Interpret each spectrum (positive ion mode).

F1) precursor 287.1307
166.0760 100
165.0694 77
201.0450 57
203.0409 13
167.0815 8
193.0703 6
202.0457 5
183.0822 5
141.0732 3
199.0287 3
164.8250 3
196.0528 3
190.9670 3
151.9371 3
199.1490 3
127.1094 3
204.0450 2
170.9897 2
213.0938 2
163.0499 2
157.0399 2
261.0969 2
[M+H]+ of C17H19ClN2, probably 1-[(4-Chlorophenyl)phenylmethyl]piperazine, Clc1ccc(C(c2ccccc2)N2CCNCC2)cc1. Class: Benzene and substituted derivatives. RT 293 s.
Candidates for C17H19ClN2 [M+H]+, with the chance of each: 1-[(4-Chlorophenyl)phenylmethyl]piperazine, Clc1ccc(C(c2ccccc2)N2CCNCC2)cc1 85%; none of these 15%
Annotated peaks: 165.0694 C13H9+; 166.0760 C13H10+•; 201.0450 C13H10Cl+ from *C(c1ccccc1)c1ccc(Cl)cc1

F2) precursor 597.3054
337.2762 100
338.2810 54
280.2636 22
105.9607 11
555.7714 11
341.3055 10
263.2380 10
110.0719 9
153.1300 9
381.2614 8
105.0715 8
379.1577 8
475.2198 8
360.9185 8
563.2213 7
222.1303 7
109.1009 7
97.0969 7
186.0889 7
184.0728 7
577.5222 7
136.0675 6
Composition C27H50O12P+; not identified further. A better scan would help confirm this. RT 370 s.

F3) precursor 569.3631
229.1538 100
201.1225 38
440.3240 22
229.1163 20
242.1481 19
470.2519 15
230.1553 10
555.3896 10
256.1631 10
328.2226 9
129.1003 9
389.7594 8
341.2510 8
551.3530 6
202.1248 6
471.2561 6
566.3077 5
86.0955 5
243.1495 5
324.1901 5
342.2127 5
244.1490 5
Tentative composition C27H49N6O7+. A better scan would help confirm this. RT 275 s.
Annotated peaks: 86.0955 C5H12N+; 201.1225 C9H17N2O3+; 229.1163 C10H17N2O4+; 229.1538 C11H21N2O3+; 242.1481 C11H20N3O3+; 256.1631 C12H22N3O3+; 324.1901 C16H26N3O4+; 341.2510 C17H33N4O3+; 551.3530 C27H47N6O6+ (loss of H2O)

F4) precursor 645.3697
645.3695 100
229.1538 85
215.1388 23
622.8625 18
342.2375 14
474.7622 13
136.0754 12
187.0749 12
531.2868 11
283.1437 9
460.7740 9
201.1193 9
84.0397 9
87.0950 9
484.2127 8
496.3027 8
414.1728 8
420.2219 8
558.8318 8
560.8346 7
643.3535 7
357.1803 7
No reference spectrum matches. Formula: undetermined. Low-mass fragments fit 136.0754 C8H10NO+. RT 266 s.

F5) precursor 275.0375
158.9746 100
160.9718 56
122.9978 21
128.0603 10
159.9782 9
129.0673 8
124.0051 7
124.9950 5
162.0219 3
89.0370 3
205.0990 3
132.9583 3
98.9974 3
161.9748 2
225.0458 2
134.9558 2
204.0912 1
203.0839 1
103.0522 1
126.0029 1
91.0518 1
Tentative composition C16H13Cl2+. A better scan would help confirm this. RT 304 s.
Annotated peaks: 122.9978 C7H4Cl+; 128.0603 C10H8+•; 158.9746 C7H5Cl2+

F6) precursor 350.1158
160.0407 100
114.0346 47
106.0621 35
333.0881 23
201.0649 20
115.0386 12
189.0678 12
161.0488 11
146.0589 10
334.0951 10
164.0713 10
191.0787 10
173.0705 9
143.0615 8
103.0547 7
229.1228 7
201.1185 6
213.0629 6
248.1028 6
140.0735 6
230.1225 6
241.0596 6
[M+H]+ of C16H19N3O4S; probably Ampicillin, CC1(C)SC2C(NC(=O)C(N)c3ccccc3)C(=O)N2C1C(=O)O or a near isomer. Class: Lactams. RT 263 s.
Candidates for C16H19N3O4S [M+H]+, with the chance of each: Ampicillin, CC1(C)SC2C(NC(=O)C(N)c3ccccc3)C(=O)N2C1C(=O)O 84%; none of these 16%
Annotated peaks: 146.0589 C9H8NO+; 160.0407 C6H10NO2S+; 173.0705 C10H9N2O+; 201.0649 C11H9N2O2+; 241.0596 C13H9N2O3+; 333.0881 C16H17N2O4S+ (loss of NH3); 334.0951 C16H18N2O4S+•

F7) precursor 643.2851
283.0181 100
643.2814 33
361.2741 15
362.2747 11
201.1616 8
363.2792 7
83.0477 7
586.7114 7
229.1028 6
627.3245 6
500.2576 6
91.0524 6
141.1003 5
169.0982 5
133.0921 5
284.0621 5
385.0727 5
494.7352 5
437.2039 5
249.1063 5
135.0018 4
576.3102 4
Tentatively the lipid LPI 20:4 (C29H49O12P, [M+Na]+). RT 371 s.
Annotated peaks: 83.0477 C5H7O+; 201.1616 C15H21+; 229.1028 C9H18NaO5+; 643.2814 C29H49NaO12P+ precursor

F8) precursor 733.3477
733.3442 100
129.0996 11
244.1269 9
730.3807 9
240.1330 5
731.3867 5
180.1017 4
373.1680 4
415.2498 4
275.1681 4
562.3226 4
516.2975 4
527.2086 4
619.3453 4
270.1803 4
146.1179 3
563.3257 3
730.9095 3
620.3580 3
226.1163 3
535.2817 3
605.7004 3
C36H50N6NaO9+; most likely C36H50N6O9 as [M+Na]+. No structure assigned. This ion alone may not settle the call. RT 242 s.
Annotated peaks: 180.1017 C10H14NO2+; 226.1163 C10H16N3O3+; 244.1269 C10H18N3O4+; 733.3442 C36H50N6NaO9+ precursor

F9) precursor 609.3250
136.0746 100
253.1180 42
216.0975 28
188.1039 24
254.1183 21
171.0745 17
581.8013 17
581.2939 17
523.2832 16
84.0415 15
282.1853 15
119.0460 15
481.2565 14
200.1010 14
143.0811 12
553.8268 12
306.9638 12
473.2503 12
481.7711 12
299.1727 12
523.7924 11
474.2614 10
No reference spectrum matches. Formula: undetermined. Mass differences fit C2H4 to 581.2939. Low-mass fragments fit 171.0745 C7H11N2O3+. RT 324 s.

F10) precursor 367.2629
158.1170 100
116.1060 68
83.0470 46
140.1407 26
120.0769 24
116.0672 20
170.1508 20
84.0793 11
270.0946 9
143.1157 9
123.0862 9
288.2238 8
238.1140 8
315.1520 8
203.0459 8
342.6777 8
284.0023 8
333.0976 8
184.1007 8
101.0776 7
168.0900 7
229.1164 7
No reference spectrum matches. Formula: undetermined. Low-mass fragments fit 158.1170 C8H16NO2+, 84.0793 C5H10N+. RT 251 s.

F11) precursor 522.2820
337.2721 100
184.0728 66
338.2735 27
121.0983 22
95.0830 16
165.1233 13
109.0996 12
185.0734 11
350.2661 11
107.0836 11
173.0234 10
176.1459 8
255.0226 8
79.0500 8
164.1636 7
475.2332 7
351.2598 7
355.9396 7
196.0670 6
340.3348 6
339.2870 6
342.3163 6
Probably LPS 18:2, C24H44NO9P, as [M+H]+. A better scan would help confirm this. RT 378 s.
Annotated peaks: 109.0996 C8H13+; 173.0234 C6H8NO3P+•; 337.2721 C21H37O3+; 339.2870 C21H39O3+; 350.2661 C21H36NO3+

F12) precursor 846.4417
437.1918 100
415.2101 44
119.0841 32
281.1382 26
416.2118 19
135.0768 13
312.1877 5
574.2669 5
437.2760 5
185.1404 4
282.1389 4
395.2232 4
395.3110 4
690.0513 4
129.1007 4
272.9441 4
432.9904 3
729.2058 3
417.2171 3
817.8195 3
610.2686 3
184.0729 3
Tentative composition C48H64NO12+. This ion alone may not settle the call. RT 367 s.
Annotated peaks: 119.0841 C9H11+; 281.1382 C18H19NO2+•; 415.2101 C24H31O6+; 437.1918 C26H29O6+

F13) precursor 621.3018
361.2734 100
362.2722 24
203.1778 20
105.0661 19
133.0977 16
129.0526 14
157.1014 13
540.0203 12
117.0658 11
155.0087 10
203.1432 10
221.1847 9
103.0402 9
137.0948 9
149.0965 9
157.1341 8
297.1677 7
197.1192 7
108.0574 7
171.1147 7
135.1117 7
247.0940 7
Tentative composition C29H50O12P+. A better scan would help confirm this. RT 372 s.

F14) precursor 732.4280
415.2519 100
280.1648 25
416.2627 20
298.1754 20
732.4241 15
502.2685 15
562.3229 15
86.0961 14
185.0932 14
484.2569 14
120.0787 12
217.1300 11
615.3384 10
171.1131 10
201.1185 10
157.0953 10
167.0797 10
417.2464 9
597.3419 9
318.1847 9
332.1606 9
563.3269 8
C36H58N7O9+; most likely C36H57N7O9 as [M+H]+. No structure assigned. A better scan would help confirm this. RT 248 s.
Annotated peaks: 86.0961 C5H12N+; 157.0953 C7H13N2O2+; 167.0797 C8H11N2O2+; 185.0932 C11H11N3+•; 415.2519 C19H35N4O6+; 502.2685 C21H38N6O8+•; 563.3269 C30H47N2O8+; 732.4241 C36H58N7O9+ precursor

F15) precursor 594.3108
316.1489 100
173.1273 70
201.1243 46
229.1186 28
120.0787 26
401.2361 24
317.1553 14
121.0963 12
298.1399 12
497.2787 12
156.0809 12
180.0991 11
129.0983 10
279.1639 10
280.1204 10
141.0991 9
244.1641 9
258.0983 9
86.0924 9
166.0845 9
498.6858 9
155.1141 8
Tentative composition C28H44N5O9+. RT 251 s.
Candidates for C28H43N5O9 [M+H]+, with the chance of each: CC(C)CC(N)C(=O)NC(C(=O)NC(CCC(=O)O)C(=O)NC(C)C(=O)NC(Cc1ccc(O)cc1)C(=O)O)C(C)C 11%; CC(C)CC(NC(=O)C(NC(=O)C(N)CCC(=O)O)C(C)C)C(=O)NC(Cc1ccccc1)C(=O)NC(CO)C(=O)O 7%; CCC(C)C(NC(=O)C(Cc1ccccc1)NC(=O)C(CC(=O)O)NC(=O)C(CCCCN)NC(=O)C(C)O)C(=O)O (in silico) 5%; none of these 77%
Annotated peaks: 121.0963 C4H13N2O2+; 166.0845 C9H12NO2+; 173.1273 C8H17N2O2+; 180.0991 C8H12N4O+•; 201.1243 C12H15N3+•; 229.1186 C13H15N3O+•; 244.1641 C11H22N3O3+; 279.1639 C10H23N4O5+; 316.1489 C13H22N3O6+; 317.1553 C13H23N3O6+•; 401.2361 C18H33N4O6+; 497.2787 C23H39N5O7+•

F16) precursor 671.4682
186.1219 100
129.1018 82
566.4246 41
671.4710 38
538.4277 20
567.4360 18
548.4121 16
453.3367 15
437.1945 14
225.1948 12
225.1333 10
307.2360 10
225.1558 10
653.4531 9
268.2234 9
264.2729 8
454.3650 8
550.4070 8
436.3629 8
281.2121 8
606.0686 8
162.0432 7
Tentative composition C33H63N6O8+. RT 355 s.
Annotated peaks: 129.1018 C6H13N2O+; 186.1219 C8H16N3O2+; 225.1333 C10H17N4O2+; 225.1948 C13H25N2O+; 307.2360 C18H31N2O2+; 436.3629 C24H46N5O2+; 454.3650 C30H48NO2+; 566.4246 C30H56N5O5+; 653.4531 C33H61N6O7+ (loss of H2O); 671.4710 C33H63N6O8+ precursor

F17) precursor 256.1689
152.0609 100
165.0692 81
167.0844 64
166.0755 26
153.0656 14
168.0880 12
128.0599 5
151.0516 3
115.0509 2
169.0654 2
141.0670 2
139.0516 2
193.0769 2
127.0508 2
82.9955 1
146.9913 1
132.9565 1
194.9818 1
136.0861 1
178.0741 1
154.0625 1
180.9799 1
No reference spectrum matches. Formula candidates: C17H22NO+, score 0.35. RT 268 s.

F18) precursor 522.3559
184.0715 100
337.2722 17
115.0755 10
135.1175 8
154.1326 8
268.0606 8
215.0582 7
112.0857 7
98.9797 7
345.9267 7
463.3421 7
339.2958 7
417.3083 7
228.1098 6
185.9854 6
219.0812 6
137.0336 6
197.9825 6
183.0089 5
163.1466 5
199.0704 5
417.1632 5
Tentative composition C26H53NO7P+. A better scan would help confirm this. RT 376 s.
Annotated peaks: 115.0755 C6H11O2+; 163.1466 C12H19+; 337.2722 C21H37O3+; 417.3083 C23H46O4P+

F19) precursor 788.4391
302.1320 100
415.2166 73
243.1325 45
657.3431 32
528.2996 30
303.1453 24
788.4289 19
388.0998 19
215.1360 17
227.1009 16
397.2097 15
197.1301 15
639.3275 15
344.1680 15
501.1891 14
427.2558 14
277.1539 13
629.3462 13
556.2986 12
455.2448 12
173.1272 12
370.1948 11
C35H62N7O13+; most likely C35H61N7O13 as [M+H]+. No structure assigned. Class: Carboxylic acids and derivatives. A better scan would help confirm this. RT 245 s.
Annotated peaks: 173.1272 C8H17N2O2+; 197.1301 C15H17+; 227.1009 C10H15N2O4+; 277.1539 C15H21N2O3+; 302.1320 C12H20N3O6+; 501.1891 C19H29N6O10+; 788.4289 C35H62N7O13+ precursor

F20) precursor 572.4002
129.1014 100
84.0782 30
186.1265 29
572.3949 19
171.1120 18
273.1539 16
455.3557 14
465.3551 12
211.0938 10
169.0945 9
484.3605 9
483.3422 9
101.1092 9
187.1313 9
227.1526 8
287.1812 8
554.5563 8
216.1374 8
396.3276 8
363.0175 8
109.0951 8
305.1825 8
Tentative composition C28H54N5O7+. RT 343 s.
Annotated peaks: 129.1014 C6H13N2O+; 171.1120 C8H15N2O2+; 186.1265 C13H16N+; 211.0938 C9H13N3O3+•; 216.1374 C14H18NO+; 227.1526 C15H19N2+; 273.1539 C11H21N4O4+; 455.3557 C24H47N4O4+; 465.3551 C26H47N3O4+•; 483.3422 C26H47N2O6+ (loss of C2H7N3O); 572.3949 C28H54N5O7+ precursor

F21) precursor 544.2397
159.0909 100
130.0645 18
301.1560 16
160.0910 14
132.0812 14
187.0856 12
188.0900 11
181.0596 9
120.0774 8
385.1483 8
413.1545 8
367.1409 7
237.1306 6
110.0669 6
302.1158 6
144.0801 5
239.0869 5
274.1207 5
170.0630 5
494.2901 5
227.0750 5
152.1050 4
C26H34N5O8+; most likely C26H33N5O8 as [M+H]+. No structure assigned. RT 248 s.
Annotated peaks: 130.0645 C9H8N+; 144.0801 C10H10N+; 159.0909 C10H11N2+; 181.0596 C8H9N2O3+; 187.0856 C11H11N2O+; 188.0900 C8H14NO4+; 239.0869 C7H15N2O7+; 274.1207 C19H16NO+; 301.1560 C22H21O+; 302.1158 C20H16NO2+; 367.1409 C24H19N2O2+; 385.1483 C19H21N4O5+

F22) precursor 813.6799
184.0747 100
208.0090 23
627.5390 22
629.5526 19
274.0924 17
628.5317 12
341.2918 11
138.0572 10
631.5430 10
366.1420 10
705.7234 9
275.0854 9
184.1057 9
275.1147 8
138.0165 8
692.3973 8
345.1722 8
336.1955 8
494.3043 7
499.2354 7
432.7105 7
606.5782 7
Tentative composition C47H94N2O6P+. RT 353 s.

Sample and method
Sample origin: Homo sapiens
Instrument: maXis
Sample: extract: ethyl acetate and methanol; material: sputum; clinical group: cystic fibrosis; method: Bruker maXis Impact II, C18 reversed-phase LC-MS/MS
Data set: Longitudinal CF Sputum Samples
Repository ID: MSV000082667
